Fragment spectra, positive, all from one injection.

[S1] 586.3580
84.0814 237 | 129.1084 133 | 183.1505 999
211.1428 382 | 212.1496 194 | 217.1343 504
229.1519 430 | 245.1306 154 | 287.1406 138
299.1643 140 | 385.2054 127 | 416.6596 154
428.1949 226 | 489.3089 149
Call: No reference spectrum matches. No formula scored well. Small ions: 84.0814 C5H10N+. Observed at 3.2 min.

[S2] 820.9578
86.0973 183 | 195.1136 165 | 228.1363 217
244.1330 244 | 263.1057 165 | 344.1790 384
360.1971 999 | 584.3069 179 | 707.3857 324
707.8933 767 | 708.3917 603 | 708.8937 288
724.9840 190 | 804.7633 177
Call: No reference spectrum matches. No formula scored well. Small ions: 86.0973 C5H12N+. Observed at 3.4 min.

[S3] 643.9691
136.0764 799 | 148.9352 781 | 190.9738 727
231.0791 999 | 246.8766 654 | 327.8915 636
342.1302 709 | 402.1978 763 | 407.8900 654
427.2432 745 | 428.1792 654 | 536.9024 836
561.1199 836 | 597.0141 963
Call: Reads as inorganic or metal-containing ion. Confidence 0.65. Observed at 4.3 min.

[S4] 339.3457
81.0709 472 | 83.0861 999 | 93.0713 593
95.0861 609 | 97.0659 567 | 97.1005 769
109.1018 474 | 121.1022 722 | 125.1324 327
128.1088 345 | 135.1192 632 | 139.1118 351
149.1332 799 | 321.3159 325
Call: Tentatively the lipid FA 22:1 amide (C22H43NO, [M+H]+). The selected precursor is its M+1 isotope peak. Confidence 0.65. Observed at 6.5 min.

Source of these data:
Organism or sample type: Prevotella sp. oral taxon 317
Acquired on: maXis
Sample metadata: medium: reinforced clostridial medium with bile salts; strain: Prevotella sp. F0108; extract: methanol; material: bacterial culture; time: 72 h anaerobic incubation; method: polar C18 reverse phase, positive ESI, maXis Q-ToF
Data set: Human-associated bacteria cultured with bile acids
